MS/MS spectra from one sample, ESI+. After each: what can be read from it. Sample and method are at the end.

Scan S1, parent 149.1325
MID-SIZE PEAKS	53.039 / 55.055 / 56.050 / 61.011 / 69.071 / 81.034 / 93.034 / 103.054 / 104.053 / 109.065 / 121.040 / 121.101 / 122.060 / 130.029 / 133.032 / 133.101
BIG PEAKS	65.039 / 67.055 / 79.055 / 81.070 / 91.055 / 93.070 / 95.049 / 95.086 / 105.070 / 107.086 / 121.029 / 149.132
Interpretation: Precursor loses C3H6 to 107.086, C4H8 to 93.070, C5H8 to 81.070. Low-mass fragments fit 133.101 C10H13+, 107.086 C8H11+, 105.070 C8H9+, 95.086 C7H11+, 93.070 C7H9+, 91.055 C7H7+, 81.070 C6H9+, 79.055 C6H7+, 69.071 C5H9+, 67.055 C5H7+, 65.039 C5H5+, 55.055 C4H7+, 53.039 C4H5+. Commonly read as 91.055 (benzyl or tropylium), though other structures fit. tR 0.1 min.

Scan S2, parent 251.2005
MID-SIZE PEAKS	55.055 [C4H7+] / 56.966 / 57.071 [C4H9+] / 83.086 [C6H11+] / 84.960 / 91.055 [C7H7+] / 105.070 [C8H9+] / 119.086 [C9H11+] / 121.101 / 135.117 [C10H15+] / 203.938 / 226.922 / 226.954
BIG PEAKS	67.055 [C5H7+] / 69.070 [C5H9+] / 79.055 [C6H7+] / 81.070 [C6H9+] / 93.070 [C7H9+] / 95.086 [C7H11+] / 107.085 [C8H11+] / 109.101 [C8H13+] / 136.062 / 140.068 / 182.996 / 201.007 / 206.982 / 207.983 / 208.984
Interpretation: Composition C16H27O2+; not identified further. tR 0.4 min.
Structure candidates for C16H26O2 [M+H]+, most likely first: Sclareolide, CC1(C)CCCC2(C)C1CCC1(C)OC(=O)CC12 0.26; CC1(C=O)CCCC2(C)C1CCC1(C)OCCC12 0.03; not listed 0.71

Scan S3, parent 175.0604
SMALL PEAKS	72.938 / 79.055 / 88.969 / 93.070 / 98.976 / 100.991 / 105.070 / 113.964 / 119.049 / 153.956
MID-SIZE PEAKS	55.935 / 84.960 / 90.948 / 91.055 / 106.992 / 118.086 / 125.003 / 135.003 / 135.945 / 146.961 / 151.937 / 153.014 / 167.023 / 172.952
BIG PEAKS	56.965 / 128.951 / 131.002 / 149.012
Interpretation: Low-mass fragments fit 105.070 C8H9+. tR 0.8 min.

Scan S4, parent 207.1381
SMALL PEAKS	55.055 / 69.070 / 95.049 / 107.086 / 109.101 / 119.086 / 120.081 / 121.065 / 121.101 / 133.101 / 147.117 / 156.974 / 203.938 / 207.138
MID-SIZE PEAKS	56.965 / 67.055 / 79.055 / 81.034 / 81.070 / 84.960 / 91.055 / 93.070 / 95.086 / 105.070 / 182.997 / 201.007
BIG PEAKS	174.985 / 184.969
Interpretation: Tentative composition C13H19O2+. This spectrum alone may not be enough to confirm it. Much of the strong signal is not assigned to this ion. tR 1.1 min.

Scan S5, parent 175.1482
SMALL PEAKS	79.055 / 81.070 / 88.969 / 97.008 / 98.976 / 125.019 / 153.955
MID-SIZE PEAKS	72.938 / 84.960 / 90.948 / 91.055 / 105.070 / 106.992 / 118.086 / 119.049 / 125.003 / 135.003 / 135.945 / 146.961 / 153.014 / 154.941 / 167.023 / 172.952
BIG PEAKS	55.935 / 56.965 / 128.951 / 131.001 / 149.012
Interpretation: Tentative composition C13H19+. This spectrum alone may not be enough to confirm it. Much of the strong signal is not assigned to this ion. tR 1.5 min.

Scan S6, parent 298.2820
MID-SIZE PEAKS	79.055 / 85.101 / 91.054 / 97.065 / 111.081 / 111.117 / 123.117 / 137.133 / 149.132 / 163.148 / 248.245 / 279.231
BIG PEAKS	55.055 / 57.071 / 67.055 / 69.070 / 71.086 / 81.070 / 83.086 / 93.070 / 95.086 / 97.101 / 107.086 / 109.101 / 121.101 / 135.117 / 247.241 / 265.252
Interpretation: A weak lead: FA 18:1 methyl ester, C19H36O2, [M+H]+. The selected precursor is its M+1 isotope peak. tR 2.4 min.

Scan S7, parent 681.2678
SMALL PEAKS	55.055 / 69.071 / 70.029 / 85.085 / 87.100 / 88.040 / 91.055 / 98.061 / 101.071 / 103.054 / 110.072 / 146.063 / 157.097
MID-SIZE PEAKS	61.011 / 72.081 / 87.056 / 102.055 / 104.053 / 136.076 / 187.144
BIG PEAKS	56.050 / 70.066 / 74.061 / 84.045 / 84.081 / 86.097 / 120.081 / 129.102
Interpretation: Low-mass fragments fit 136.076 C8H10NO+, 129.102 C6H13N2O+, 120.081 C8H10N+, 110.072 C5H8N3+, 103.054 C8H7+, 102.055 C4H8NO2+, 101.071 C4H9N2O+, 98.061 C5H8NO+, 91.055 C7H7+, 88.040 C3H6NO2+, 87.056 C3H7N2O+, 86.097 C5H12N+, 84.081 C5H10N+, 84.045 C4H6NO+, 74.061 C3H8NO+, 72.081 C4H10N+, 70.066 C4H8N+, 70.029 C3H4NO+, 69.071 C5H9+, 56.050 C3H6N+. Commonly read as 120.081 (phenylalanine immonium), 86.097 (leucine or isoleucine immonium), 84.081 (lysine or pipecolate immonium), though other structures fit. tR 2.4 min.

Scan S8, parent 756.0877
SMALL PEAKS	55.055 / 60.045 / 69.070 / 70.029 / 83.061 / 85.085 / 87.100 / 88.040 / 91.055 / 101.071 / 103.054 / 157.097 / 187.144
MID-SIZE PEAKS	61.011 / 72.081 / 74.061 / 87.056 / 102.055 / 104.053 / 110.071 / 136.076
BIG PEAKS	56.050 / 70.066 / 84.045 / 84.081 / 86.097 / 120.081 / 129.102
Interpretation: Low-mass fragments fit 136.076 C8H10NO+, 129.102 C6H13N2O+, 120.081 C8H10N+, 110.071 C5H8N3+, 103.054 C8H7+, 102.055 C4H8NO2+, 101.071 C4H9N2O+, 91.055 C7H7+, 88.040 C3H6NO2+, 87.056 C3H7N2O+, 86.097 C5H12N+, 84.081 C5H10N+, 84.045 C4H6NO+, 74.061 C3H8NO+, 72.081 C4H10N+, 70.066 C4H8N+, 70.029 C3H4NO+, 69.070 C5H9+, 56.050 C3H6N+. Commonly read as 120.081 (phenylalanine immonium), 86.097 (leucine or isoleucine immonium), 84.081 (lysine or pipecolate immonium), though other structures fit. tR 2.4 min.

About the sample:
Instrument: Q Exactive Plus
Study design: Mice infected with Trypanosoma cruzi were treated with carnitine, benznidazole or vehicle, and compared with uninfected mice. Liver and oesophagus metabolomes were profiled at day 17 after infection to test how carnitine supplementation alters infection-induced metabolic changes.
Run type: blank
Method: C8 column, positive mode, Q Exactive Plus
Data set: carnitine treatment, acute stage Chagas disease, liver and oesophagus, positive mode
